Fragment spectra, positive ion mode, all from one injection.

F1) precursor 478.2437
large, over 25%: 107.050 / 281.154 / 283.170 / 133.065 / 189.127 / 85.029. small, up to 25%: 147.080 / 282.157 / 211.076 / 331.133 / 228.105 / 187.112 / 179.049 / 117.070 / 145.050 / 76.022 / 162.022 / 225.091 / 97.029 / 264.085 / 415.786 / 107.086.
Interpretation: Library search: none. No confident formula. Small ions: 147.080 C10H11O+, 145.050 C6H9O4+, 117.070 C9H9+, 107.086 C8H11+, 107.050 C7H7O+, 97.029 C5H5O2+. Retention time: 3.4 min.

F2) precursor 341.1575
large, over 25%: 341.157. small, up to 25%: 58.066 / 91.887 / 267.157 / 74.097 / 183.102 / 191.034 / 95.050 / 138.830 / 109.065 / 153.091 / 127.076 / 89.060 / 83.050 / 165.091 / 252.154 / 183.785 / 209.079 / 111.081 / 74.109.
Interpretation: Composition C15H26NaO7+; not identified further. Another ion of the same compound would help confirm this. Retention time: 3.0 min.

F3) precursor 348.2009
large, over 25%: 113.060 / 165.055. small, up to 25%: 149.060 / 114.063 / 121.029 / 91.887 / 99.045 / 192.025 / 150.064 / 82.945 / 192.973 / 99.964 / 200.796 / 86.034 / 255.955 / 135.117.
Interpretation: Likely Tetraethylene glycol dimethacrylate, C=C(C)C(=O)OCCOCCOCCOCCOC(=O)C(=C)C (C16H26O7, [M+NH4]+). Retention time: 4.3 min.
Fragment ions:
165.055: C9H9O3+
149.060: C9H9O2+
121.029: C7H5O2+
113.060: C6H9O2+ (*CCOC(=O)C(=C)C)
Chance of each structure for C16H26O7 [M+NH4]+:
75% Tetraethylene glycol dimethacrylate, C=C(C)C(=O)OCCOCCOCCOCCOC(=O)C(=C)C
25% something else

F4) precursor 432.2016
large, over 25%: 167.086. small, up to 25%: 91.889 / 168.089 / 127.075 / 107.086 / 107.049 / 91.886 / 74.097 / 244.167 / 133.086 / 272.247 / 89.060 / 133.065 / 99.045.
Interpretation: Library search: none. Ranked ion formulas (unconfirmed): C23H30NO7+ (score 0.58, explains 56%). Assuming C23H30NO7+: fragment formulas: 167.086 C13H11+, 133.086 C6H13O3+, 133.065 C9H9O+, 127.075 C7H11O2+, 107.086 C8H11+, 107.049 C7H7O+, 99.045 C5H7O2+, 89.060 C4H9O2+, 74.097 C4H12N+. Retention time: 3.2 min.

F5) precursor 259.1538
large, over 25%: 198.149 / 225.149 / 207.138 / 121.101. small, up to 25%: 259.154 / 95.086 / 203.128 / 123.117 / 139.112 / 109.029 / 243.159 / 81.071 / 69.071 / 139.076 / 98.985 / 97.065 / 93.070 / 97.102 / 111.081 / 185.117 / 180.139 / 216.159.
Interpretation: C13H23O5+; most likely C13H22O5 as [M+H]+. No structure assigned. A better scan would help confirm this. Retention time: 3.2 min.
Fragment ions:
259.154: C13H23O5+ (precursor)
203.128: C10H19O4+ (loss of C3H4O)
185.117: C10H17O3+ (loss of C3H6O2)
139.112: C9H15O+
139.076: C8H11O2+
123.117: C9H15+
121.101: C9H13+
111.081: C7H11O+
109.029: C6H5O2+
97.102: C7H13+
97.065: C6H9O+
95.086: C7H11+
93.070: C7H9+
81.071: C6H9+
69.071: C5H9+

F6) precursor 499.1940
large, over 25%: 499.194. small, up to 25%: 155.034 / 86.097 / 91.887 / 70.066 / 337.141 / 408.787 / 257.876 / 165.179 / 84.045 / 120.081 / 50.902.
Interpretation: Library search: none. No confident formula. Neutral losses: C6H10O5 to 337.141. Small ions: 155.034 C7H7O4+, 120.081 C8H10N+, 86.097 C5H12N+, 84.045 C4H6NO+. Often a marker: 120.081 (phenylalanine immonium), 86.097 (leucine or isoleucine immonium), 84.045 (glutamate or glutamine fragment); isomers are possible. Retention time: 2.7 min.

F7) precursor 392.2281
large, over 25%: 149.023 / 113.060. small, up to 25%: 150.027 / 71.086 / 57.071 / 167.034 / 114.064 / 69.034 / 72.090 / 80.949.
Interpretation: Likely C=C(C)C(=O)OCCOCCOCCOCCOCCOC(=O)C(=C)C (C18H30O8, [M+NH4]+). Retention time: 4.3 min.
Fragment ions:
167.034: C8H7O4+
149.023: C8H5O3+
113.060: C6H9O2+ (*CCOC(=O)C(=C)C)
71.086: C5H11+
57.071: C4H9+
Chance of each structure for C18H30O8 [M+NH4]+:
71% C=C(C)C(=O)OCCOCCOCCOCCOCCOC(=O)C(=C)C
29% something else

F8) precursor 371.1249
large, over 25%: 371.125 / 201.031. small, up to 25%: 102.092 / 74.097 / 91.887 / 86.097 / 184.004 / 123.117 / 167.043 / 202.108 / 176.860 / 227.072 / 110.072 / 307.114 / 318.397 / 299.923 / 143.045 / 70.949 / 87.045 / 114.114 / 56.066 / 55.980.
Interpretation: C14H24N2NaO6S+; most likely C14H24N2O6S as [M+Na]+. No structure assigned. Another ion of the same compound would help confirm this. Retention time: 2.8 min.
Fragment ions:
371.125: C14H24N2NaO6S+ (precursor)
227.072: C9H16NaO3S+
202.108: C9H16NO4+
167.043: C5H8N2NaO3+
143.045: C5H7N2O3+
123.117: C9H15+
102.092: C5H12NO+
87.045: C4H7O2+
86.097: C5H12N+
74.097: C4H12N+

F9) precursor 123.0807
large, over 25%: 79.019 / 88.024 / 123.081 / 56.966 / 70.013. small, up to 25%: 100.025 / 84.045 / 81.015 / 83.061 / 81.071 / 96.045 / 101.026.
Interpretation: C8H11O+; most likely C8H10O as [M+H]+. No structure assigned. Retention time: 3.4 min.

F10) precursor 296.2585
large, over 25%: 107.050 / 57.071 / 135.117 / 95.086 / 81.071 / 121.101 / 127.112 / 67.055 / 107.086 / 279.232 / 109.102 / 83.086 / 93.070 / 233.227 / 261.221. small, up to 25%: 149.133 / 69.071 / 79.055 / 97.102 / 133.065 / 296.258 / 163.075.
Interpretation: C18H34NO2+; most likely C18H30O2 as [M+NH4]+. No structure assigned. Retention time: 4.2 min.
Fragment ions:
296.258: C18H34NO2+ (precursor)
279.232: C18H31O2+ (loss of NH3)
261.221: C18H29O+ (loss of H2O + NH3)
233.227: C17H29+ (loss of CH5NO2)
149.133: C11H17+
135.117: C10H15+
133.065: C9H9O+
127.112: C8H15O+
121.101: C9H13+
109.102: C8H13+
107.086: C8H11+
107.050: C7H7O+
97.102: C7H13+
95.086: C7H11+
93.070: C7H9+
83.086: C6H11+
81.071: C6H9+
79.055: C6H7+
69.071: C5H9+
67.055: C5H7+
57.071: C4H9+

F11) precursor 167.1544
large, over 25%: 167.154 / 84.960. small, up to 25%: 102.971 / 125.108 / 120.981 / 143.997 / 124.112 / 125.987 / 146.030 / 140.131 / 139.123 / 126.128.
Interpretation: Best ion formula, uncertain: C10H19N2+. This spectrum alone may not be enough to confirm it. Much of the strong signal is not assigned to this ion. Retention time: 4.3 min.

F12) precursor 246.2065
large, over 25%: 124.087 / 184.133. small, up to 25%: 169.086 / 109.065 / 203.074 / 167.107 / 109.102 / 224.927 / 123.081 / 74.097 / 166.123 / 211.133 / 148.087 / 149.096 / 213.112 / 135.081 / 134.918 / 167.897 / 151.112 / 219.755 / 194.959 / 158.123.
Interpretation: Best ion formula, uncertain: C13H28NO3+. A better scan would help confirm this. Retention time: 2.9 min.

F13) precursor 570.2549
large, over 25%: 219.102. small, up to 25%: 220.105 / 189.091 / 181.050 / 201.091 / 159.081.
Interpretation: Tentatively 5'-Methoxyisolariciresinol 3alpha-O-beta-glucopyranoside, COc1cc2c(cc1O)C(c1cc(OC)c(O)c(OC)c1)C(COC1OC(CO)C(O)C(O)C1O)C(CO)C2 or a related isomer (C27H36O12, [M+NH4]+). Class: Lignan glycosides. Retention time: 2.7 min.
Fragment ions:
219.102: C13H15O3+
189.091: C12H13O2+
181.050: C9H9O4+
Chance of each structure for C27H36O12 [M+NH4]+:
18% 5'-Methoxyisolariciresinol 3alpha-O-beta-glucopyranoside, COc1cc2c(cc1O)C(c1cc(OC)c(O)c(OC)c1)C(COC1OC(CO)C(O)C(O)C1O)C(CO)C2
13% Lyoniside, COc1cc(C2c3c(cc(OC)c(O)c3OC)CC(CO)C2COC2OCC(O)C(O)C2O)cc(OC)c1O
69% something else

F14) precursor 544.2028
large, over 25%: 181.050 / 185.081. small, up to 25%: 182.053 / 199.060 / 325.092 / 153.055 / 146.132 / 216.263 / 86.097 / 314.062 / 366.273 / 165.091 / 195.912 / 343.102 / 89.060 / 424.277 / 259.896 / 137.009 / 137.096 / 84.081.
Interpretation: Tentatively COc1cc(C(=O)OCC2OC(Oc3cc(OC)c(OC)c(OC)c3)C(O)C(O)C2O)cc(OC)c1O or a related isomer (C24H30O13, [M+NH4]+). Class: Tannins. Retention time: 3.1 min.
Fragment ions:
325.092: C15H17O8+
199.060: C9H11O5+
185.081: C9H13O4+
181.050: C9H9O4+
165.091: C10H13O2+
153.055: C8H9O3+
Chance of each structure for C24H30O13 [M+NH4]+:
38% COc1cc(C(=O)OCC2OC(Oc3cc(OC)c(OC)c(OC)c3)C(O)C(O)C2O)cc(OC)c1O
62% something else

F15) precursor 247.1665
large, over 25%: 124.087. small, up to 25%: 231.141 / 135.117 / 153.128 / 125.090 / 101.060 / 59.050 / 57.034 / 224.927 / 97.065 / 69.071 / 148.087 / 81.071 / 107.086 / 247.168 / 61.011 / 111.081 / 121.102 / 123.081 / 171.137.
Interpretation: Best ion formula, uncertain: C12H19N6+. A better scan would help confirm this. Retention time: 3.6 min.
Fragment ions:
247.168: C12H19N6+ (precursor)
124.087: C6H10N3+
69.071: C5H9+

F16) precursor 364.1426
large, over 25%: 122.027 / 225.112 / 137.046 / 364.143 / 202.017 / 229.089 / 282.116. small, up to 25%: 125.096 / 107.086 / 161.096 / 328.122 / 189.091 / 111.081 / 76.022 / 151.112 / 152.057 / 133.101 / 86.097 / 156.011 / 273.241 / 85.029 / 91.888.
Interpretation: C15H26NO7S+; most likely C15H25NO7S as [M+H]+. No structure assigned. Retention time: 2.7 min.
Fragment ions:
364.143: C15H26NO7S+ (precursor)
328.122: C15H22NO5S+ (loss of 2 H2O)
282.116: C14H20NO3S+ (loss of CH6O4)
229.089: C11H17O3S+
225.112: C12H17O4+
202.017: C7H8NO4S+
189.091: C12H13O2+
161.096: C11H13O+
156.011: C6H6NO2S+
151.112: C10H15O+
133.101: C10H13+
125.096: C8H13O+
122.027: C3H8NO2S+
111.081: C7H11O+
107.086: C8H11+
86.097: C5H12N+
85.029: C4H5O2+
76.022: C2H6NS+

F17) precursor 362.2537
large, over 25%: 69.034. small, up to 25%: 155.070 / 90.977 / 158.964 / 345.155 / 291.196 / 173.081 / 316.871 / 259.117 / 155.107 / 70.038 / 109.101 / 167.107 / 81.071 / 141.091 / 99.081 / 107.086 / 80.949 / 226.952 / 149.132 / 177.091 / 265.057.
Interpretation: C18H36NO6+; most likely C18H32O6 as [M+NH4]+. No structure assigned. Retention time: 4.1 min.
Fragment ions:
291.196: C18H27O3+ (loss of H9NO3)
173.081: C8H13O4+
155.070: C8H11O3+
69.034: C4H5O+

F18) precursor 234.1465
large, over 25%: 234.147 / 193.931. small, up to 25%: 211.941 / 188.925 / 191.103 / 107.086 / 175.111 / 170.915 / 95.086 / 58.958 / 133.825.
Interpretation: Composition C12H21NNaO2+; not identified further. Another ion of the same compound would help confirm this. Retention time: 3.6 min.

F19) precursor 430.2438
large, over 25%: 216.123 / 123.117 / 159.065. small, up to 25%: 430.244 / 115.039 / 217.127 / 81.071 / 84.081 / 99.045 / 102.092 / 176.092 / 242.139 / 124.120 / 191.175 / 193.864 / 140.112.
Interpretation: Likely COC(=O)CCC(=O)OCCN1C(C)(C)CC(OC(=O)CCC(=O)OC)CC1(C)C (C21H35NO8, [M+H]+). Class: Carboxylic acids and derivatives. Retention time: 2.9 min.
Fragment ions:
430.244: C21H36NO8+ (precursor)
216.123: C10H18NO4+
159.065: C7H11O4+ (*CCOC(=O)CCC(=O)OC)
123.117: C9H15+
115.039: C5H7O3+ (*C(=O)CCC(=O)OC)
102.092: C5H12NO+
99.045: C5H7O2+
84.081: C5H10N+ tetrahydropyridinium (piperidine type)
81.071: C6H9+
Chance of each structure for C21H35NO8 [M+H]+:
78% COC(=O)CCC(=O)OCCN1C(C)(C)CC(OC(=O)CCC(=O)OC)CC1(C)C
22% something else

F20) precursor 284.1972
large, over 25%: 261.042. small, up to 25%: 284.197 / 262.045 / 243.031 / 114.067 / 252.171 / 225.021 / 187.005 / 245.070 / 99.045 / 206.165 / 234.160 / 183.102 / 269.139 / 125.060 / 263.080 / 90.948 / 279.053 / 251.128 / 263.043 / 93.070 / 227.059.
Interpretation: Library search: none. No confident formula. Small ions: 114.067 C4H8N3O+, 99.045 C5H7O2+. Retention time: 3.0 min.

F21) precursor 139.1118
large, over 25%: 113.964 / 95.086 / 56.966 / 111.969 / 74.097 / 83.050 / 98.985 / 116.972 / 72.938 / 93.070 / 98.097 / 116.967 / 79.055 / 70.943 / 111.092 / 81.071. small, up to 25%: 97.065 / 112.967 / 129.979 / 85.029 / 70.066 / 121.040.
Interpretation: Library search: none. No confident formula. Neutral losses: C3H6 to 97.065, C2H6O to 93.070, C4H8 to 83.050. Small ions: 111.092 C6H11N2+, 98.097 C6H12N+, 97.065 C6H9O+, 95.086 C7H11+, 93.070 C7H9+, 83.050 C5H7O+, 81.071 C6H9+, 79.055 C6H7+. Retention time: 2.8 min.

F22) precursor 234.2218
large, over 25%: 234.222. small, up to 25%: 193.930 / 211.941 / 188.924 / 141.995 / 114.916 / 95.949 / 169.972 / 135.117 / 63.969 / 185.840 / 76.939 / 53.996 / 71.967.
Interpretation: Best ion formula, uncertain: C16H28N+. A better scan would help confirm this. Retention time: 4.3 min.

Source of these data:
Organism: Homo sapiens
Mass spectrometer: Q Exactive
Study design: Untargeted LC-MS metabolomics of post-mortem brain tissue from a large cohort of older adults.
Material: brain tissue
Project: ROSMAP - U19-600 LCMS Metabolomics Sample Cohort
